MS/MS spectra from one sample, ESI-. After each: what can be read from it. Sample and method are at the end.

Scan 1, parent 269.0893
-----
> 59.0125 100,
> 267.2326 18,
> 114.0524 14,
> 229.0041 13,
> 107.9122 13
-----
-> Tentative formulas, best first: C10H21O4S2- (score 0.14, explains 55%). The spectrum may be mixed. It comes off at 987 s. Energy setting: 24.

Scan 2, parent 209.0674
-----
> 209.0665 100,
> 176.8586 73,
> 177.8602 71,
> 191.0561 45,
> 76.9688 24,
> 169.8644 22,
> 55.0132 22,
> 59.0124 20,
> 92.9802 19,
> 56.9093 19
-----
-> Reads as inorganic or metal-containing ion. It comes off at 982 s. Energy setting: 24.

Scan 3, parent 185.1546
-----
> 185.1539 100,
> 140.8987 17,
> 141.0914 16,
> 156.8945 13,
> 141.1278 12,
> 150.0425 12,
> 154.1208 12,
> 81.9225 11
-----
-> C11H21O2-; most likely C11H22O2 as [M-H]-. No structure assigned. The spectrum may be mixed. It comes off at 980 s. Energy setting: 24.

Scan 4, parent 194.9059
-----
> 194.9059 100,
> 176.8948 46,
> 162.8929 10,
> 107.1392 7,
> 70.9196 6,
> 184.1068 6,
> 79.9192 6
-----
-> Reads as inorganic or metal-containing ion. It comes off at 997 s. Energy setting: 24.

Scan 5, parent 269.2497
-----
> 269.2495 100 C17H33O2- (precursor),
> 59.0125 72 C2H3O2-,
> 267.2343 9,
> 187.8842 9,
> 193.9016 8,
> 134.0900 8,
> 68.9790 8,
> 223.8093 7
-----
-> Composition C17H33O2-; not identified further. This scan alone may not settle the call. The spectrum may be mixed. It comes off at 994 s. Energy setting: 24.

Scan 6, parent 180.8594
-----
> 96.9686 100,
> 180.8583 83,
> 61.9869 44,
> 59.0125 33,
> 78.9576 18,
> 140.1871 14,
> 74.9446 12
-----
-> Reads as inorganic or metal-containing ion. It comes off at 979 s. Energy setting: 24.

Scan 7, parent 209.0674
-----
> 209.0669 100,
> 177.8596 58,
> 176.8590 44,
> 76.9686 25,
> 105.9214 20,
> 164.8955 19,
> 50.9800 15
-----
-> Reads as inorganic or metal-containing ion. It comes off at 993 s. Energy setting: 24.

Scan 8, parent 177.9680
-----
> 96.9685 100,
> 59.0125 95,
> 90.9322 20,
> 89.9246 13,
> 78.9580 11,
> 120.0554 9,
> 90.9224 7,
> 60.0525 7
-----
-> Reads as inorganic or metal-containing ion. The spectrum may be mixed. It comes off at 989 s. Energy setting: 24.

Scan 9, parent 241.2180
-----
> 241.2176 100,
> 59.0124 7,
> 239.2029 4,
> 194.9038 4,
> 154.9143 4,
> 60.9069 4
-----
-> Best ion formula, uncertain: C15H29O2-. It comes off at 991 s. Energy setting: 24.

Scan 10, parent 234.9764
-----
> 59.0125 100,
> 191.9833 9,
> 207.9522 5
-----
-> Tentative formulas, best first: C6H4ClN2O6- (score 0.47, explains 58%). It comes off at 997 s. Energy setting: 24.

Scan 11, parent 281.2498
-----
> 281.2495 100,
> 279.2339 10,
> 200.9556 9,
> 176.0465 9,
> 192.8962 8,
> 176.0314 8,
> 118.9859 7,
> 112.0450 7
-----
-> Best ion formula, uncertain: C18H33O2-. This scan alone may not settle the call. It comes off at 993 s. Energy setting: 24.

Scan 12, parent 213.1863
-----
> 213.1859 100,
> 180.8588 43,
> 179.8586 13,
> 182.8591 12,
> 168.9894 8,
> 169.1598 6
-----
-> C13H25O2-; most likely C13H26O2 as [M-H]-. No structure assigned. It comes off at 980 s. Energy setting: 24.

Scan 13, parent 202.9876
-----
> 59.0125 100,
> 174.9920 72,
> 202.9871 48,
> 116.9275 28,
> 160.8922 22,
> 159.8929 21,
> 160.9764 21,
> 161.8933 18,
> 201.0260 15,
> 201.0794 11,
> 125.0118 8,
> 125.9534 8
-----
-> Precursor loses CO to 174.9920, C2H2O to 160.9764. Tentative formulas, best first: C3H9O6P2- (score 0.38, explains 42%). It comes off at 990 s. Energy setting: 24.

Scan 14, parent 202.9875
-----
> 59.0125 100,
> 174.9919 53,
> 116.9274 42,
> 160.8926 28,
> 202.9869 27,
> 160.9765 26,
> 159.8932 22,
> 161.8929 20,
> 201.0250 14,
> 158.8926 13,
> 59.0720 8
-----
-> Precursor loses CO to 174.9919, C2H2O to 160.9765. It comes off at 980 s. Energy setting: 24.

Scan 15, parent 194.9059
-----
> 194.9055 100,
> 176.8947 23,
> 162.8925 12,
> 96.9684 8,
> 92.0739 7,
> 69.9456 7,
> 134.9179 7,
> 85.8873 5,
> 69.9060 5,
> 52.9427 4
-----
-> Reads as inorganic or metal-containing ion. It comes off at 987 s. Energy setting: 24.

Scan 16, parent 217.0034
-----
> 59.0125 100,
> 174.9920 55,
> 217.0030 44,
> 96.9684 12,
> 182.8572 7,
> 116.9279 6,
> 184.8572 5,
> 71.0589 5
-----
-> Precursor loses C2H2O to 174.9920. Tentative formulas, best first: C4H11O6P2- (score 0.73, explains 69%). The first would be C4H12O6P2 as [M-H]-. If C4H11O6P2-: peaks explained: 174.9920 C2H9O5P2-, 59.0125 C2H3O2-. It comes off at 985 s. Energy setting: 24.

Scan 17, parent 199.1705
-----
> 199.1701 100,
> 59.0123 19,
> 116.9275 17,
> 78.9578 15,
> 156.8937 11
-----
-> Composition C12H23O2-; not identified further. This scan alone may not settle the call. It comes off at 996 s. Energy setting: 24.

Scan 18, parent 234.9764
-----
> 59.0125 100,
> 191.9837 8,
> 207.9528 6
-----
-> Tentative formulas, best first: C6H4ClN2O6- (score 0.75, explains 67%). It comes off at 986 s. Energy setting: 24.

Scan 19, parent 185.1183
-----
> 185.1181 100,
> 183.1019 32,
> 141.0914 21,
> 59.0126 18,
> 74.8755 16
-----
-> Best ion formula, uncertain: C10H17O3-. The spectrum may be mixed. It comes off at 991 s. Energy setting: 24.

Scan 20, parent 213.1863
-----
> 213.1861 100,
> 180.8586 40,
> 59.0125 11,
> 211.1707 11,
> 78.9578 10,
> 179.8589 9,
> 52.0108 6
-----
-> Best ion formula, uncertain: C13H25O2-. This scan alone may not settle the call. It comes off at 990 s. Energy setting: 24.

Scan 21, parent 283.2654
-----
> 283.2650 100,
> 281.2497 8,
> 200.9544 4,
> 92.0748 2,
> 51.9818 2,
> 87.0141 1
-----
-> Best ion formula, uncertain: C18H35O2-. It comes off at 993 s. Energy setting: 24.

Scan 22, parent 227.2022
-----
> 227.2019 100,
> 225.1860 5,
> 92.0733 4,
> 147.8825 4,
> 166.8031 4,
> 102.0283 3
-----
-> Best ion formula, uncertain: C14H27O2-. It comes off at 988 s. Energy setting: 24.

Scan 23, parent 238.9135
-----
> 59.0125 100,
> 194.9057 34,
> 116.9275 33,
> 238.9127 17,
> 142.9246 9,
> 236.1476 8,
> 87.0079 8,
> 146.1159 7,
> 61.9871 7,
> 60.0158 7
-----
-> No confident match or formula. The spectrum may be mixed. It comes off at 993 s. Energy setting: 24.

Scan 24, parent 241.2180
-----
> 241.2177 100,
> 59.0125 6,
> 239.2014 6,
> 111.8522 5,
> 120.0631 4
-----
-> Composition C15H29O2-; not identified further. It comes off at 981 s. Energy setting: 24.

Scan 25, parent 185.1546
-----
> 185.1539 100 C11H21O2- (precursor),
> 141.1275 14 C9H17O-,
> 102.9198 12
-----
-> Best ion formula, uncertain: C11H21O2-. This scan alone may not settle the call. The spectrum may be mixed. It comes off at 993 s. Energy setting: 24.
Ranked candidates for C11H22O2 [M-H]-: Nonyl acetate, CCCCCCCCCOC(C)=O: 0.18; not listed: 0.82

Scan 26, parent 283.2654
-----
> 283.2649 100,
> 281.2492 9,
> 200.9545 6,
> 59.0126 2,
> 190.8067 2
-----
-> C18H35O2-; most likely C18H36O2 as [M-H]-. No structure assigned. It comes off at 983 s. Energy setting: 24.

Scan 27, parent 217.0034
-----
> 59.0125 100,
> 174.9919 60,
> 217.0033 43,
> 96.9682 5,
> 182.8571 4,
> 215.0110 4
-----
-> Precursor loses C2H2O to 174.9919. Tentative formulas, best first: C5H5N4O4S- (score 0.48, explains 51%); C4H11O6P2- (score 0.43, explains 46%). It comes off at 996 s. Energy setting: 24.

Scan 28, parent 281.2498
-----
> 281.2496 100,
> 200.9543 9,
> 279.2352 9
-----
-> Best ion formula, uncertain: C18H33O2-. This scan alone may not settle the call. It comes off at 983 s. Energy setting: 24.

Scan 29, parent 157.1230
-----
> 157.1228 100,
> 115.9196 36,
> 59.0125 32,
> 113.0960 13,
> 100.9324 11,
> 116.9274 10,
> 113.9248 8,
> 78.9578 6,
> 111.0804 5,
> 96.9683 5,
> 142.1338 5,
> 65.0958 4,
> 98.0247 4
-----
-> Best ion formula, uncertain: C9H17O2-. This scan alone may not settle the call. The spectrum may be mixed. It comes off at 994 s. Energy setting: 24.

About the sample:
Sample origin: Homo sapiens
Mass spectrometer: Thermo Q Exactive Orbitrap
Strain: K562
Genotype: IFITM3 overexpression
Material: cultured cells
Run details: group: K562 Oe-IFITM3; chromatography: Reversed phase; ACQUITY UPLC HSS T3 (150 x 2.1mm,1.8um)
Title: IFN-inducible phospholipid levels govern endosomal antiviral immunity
